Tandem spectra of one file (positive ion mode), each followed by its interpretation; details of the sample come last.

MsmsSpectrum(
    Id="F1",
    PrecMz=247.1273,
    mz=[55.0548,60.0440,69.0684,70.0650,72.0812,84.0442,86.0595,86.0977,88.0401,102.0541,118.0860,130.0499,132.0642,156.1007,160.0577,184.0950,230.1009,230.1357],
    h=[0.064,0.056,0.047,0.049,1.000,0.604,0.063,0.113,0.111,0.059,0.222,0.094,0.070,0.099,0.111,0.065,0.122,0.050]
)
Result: [M+H]+ of C10H18N2O5; best candidate, uncertain: gamma-glutamylvaline, CC(C)C(NC(=O)CCC(N)C(=O)O)C(=O)O.
Peak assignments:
  230.1009 C10H16NO5+
  184.0950 C9H14NO3+
  156.1007 C8H14NO2+
  132.0642 C5H10NO3+
  130.0499 C5H8NO3+
  118.0860 C5H12NO2+
  102.0541 C4H8NO2+
  88.0401 C3H6NO2+
  86.0595 C4H8NO+
  84.0442 C4H6NO+
  72.0812 C4H10N+
  70.0650 C4H8N+
  60.0440 C2H6NO+
  55.0548 C4H7+
Ranked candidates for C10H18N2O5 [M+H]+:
  gamma-glutamylvaline, CC(C)C(NC(=O)CCC(N)C(=O)O)C(=O)O, p=67%
  2-amino-5-[[(1S)-1-carboxybutyl]amino]-5-oxopentanoic acid, CCCC(NC(=O)CCC(N)C(=O)O)C(=O)O, p=4%
  not listed, p=29%

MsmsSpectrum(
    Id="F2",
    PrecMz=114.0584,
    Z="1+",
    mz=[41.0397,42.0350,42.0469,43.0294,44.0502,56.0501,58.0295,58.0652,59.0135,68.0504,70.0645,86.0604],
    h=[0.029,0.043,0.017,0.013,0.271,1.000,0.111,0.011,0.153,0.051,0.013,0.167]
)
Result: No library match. No formula scored well.

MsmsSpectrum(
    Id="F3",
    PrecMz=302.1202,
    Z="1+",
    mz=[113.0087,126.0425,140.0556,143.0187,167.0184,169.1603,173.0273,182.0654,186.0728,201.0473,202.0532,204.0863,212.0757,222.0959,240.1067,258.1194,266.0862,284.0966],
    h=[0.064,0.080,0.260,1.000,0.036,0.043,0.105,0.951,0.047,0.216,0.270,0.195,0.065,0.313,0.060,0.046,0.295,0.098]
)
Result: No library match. Tentative formulas, best first: C11H21NNaO7+ (65% of fragment height).

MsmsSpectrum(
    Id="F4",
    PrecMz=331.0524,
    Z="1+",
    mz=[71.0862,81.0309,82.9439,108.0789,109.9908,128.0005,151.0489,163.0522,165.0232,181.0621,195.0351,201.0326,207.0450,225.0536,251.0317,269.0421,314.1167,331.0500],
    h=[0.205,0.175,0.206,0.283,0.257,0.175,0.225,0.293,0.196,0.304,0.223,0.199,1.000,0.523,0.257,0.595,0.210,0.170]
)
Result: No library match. No formula scored well. Fragments with one fitting formula: 71.0862 C5H11+.

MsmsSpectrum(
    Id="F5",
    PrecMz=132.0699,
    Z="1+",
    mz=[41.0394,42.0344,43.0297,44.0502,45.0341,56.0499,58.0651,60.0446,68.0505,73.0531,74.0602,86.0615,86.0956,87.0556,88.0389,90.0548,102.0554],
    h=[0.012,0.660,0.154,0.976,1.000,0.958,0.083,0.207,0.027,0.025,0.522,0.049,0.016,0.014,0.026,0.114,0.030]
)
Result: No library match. No formula scored well. Fragments with one fitting formula: 58.0651 C3H8N+.

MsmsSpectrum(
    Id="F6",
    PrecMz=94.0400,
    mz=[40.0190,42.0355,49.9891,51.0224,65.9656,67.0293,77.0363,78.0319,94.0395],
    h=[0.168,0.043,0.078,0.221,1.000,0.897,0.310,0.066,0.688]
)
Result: Ion C4H4N3+, likely [M+H]+ of C4H3N3; structure open.

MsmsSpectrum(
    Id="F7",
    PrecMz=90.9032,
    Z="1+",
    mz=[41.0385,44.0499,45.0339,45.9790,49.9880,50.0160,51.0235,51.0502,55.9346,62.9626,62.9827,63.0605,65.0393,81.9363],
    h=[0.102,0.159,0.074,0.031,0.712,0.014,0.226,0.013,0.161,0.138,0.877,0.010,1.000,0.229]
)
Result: Reads as inorganic or metal-containing ion.

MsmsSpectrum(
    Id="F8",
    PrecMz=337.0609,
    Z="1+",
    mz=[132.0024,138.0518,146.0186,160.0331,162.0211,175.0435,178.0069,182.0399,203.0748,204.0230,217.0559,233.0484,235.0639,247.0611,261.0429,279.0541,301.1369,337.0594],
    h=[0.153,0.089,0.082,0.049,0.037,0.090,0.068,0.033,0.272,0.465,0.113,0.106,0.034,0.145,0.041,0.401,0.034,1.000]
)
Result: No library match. Tentative formulas, best first: C13H13N4O5S+ (94% of fragment height).

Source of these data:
Organism: Homo sapiens
MS platform: 6545 Q-TOF LC/MS
Study: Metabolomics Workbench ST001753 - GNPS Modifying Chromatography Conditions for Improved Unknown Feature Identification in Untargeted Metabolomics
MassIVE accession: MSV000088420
